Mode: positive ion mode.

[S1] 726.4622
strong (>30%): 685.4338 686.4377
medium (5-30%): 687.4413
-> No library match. Candidate ion formulas, none certain: C35H68NO14+ (score 0.10, explains 95%). tR 9.8 min.

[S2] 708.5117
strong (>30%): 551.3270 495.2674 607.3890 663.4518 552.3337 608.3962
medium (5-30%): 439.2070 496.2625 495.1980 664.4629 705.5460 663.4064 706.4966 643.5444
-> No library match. Candidate ion formulas, none certain: C37H75NO9P+ (score 0.12, explains 81%). Neutral losses: C2H7N to 663.4518. tR 9.8 min.

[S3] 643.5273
strong (>30%): 643.5229 [C41H71O5+ (precursor)] 361.2691 [C23H37O3+]
medium (5-30%): 362.2703 333.2393 [C21H33O3+] 331.2279 [C21H31O3+] 641.5091 319.2242 [C20H31O3+] 347.2461 359.2534 [C23H35O3+] 335.2578 [C21H35O3+] 334.2415 363.2413 360.2560 349.2659
-> Ion formula probably C41H71O5+. tR 10.1 min.

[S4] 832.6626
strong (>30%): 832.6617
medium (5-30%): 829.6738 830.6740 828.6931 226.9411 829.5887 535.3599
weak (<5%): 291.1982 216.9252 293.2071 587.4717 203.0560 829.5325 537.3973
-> Ion formula C48H91NNaO8+; adduct and structure open. Another ion of the same compound would help confirm this. tR 10.1 min.

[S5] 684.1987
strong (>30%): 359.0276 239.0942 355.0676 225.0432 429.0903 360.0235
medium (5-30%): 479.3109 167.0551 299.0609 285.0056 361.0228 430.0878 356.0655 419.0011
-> Reads as siloxane background ion. tR 10.3 min.

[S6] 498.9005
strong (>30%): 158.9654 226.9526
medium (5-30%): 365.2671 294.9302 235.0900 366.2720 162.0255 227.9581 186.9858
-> Reads as inorganic or metal-containing ion. tR 10.5 min.

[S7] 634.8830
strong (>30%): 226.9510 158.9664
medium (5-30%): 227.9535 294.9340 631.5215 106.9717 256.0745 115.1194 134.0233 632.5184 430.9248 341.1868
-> Reads as inorganic or metal-containing ion. tR 10.6 min.

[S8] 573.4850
strong (>30%): 317.2437 [C19H34NaO2+]
medium (5-30%): 318.2465 505.3181 573.4854 [C35H66NaO4+ (precursor)] 279.2068
weak (<5%): 318.1879 216.9258 437.1867 507.3512 317.1600 233.0829 245.2123 147.1015 191.1757
-> Ion formula probably C35H66NaO4+. A better scan would help confirm this. tR 10.6 min.

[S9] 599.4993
strong (>30%): 317.2430 [C19H34NaO2+]
medium (5-30%): 318.2472 305.2462 599.4951 [C37H68NaO4+ (precursor)] 158.9707
weak (<5%): 318.1999 226.9552 317.1482 319.2534 317.2966 306.2392
-> C37H68NaO4+; most likely C37H68O4 as [M+Na]+. No structure assigned. tR 10.6 min.
Ranked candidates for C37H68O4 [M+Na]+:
- 8-[(Z)-octadec-9-enoyl]oxynonadec-9-enoic acid, CCCCCCCCC=CCCCCCCCC(=O)OC(C=CCCCCCCCCC)CCCCCCC(=O)O: 0.20
- methyl (Z,12R)-12-[(Z)-octadec-9-enoyl]oxyoctadec-9-enoate, CCCCCCCCC=CCCCCCCCC(=O)OC(CC=CCCCCCCCC(=O)OC)CCCCCC: 0.09
- 9-[(9Z,12Z)-nonadeca-9,12-dienoyl]oxyoctadecanoic acid, CCCCCCC=CCC=CCCCCCCCC(=O)OC(CCCCCCCCC)CCCCCCCC(=O)O: 0.05
- not listed: 0.66

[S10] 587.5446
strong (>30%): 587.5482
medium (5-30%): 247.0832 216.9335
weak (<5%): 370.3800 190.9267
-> Reads as inorganic or metal-containing ion. A better scan would help confirm this. tR 10.7 min.

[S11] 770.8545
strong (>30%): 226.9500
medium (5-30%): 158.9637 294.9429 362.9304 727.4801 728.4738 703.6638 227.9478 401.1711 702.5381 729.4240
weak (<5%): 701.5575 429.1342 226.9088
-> Likely salt cluster ion: C11H7O18F6Na10+. tR 10.8 min.

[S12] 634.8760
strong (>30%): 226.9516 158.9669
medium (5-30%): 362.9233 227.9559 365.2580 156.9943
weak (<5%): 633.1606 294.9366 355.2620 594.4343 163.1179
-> Reads as inorganic or metal-containing ion. tR 10.9 min.

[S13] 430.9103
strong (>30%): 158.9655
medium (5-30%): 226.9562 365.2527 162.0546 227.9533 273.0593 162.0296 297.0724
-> Likely salt cluster ion: C6O6F9Na4+. tR 11.1 min.

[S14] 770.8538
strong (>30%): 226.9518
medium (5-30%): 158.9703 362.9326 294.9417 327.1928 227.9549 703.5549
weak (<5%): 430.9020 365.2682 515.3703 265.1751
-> Likely salt cluster ion: C11H7O18F6Na10+. tR 11.2 min.

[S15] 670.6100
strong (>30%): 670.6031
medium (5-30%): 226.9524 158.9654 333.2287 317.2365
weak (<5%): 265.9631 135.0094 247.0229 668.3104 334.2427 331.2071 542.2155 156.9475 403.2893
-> Reads as inorganic or metal-containing ion. A better scan would help confirm this. tR 11.5 min.

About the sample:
Source given for the study: animalia
MS platform: maXis
Preparation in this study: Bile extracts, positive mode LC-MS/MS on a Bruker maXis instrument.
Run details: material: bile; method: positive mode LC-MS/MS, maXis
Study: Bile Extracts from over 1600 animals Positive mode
Keywords: Bile Acids, Animals, Bile Salts
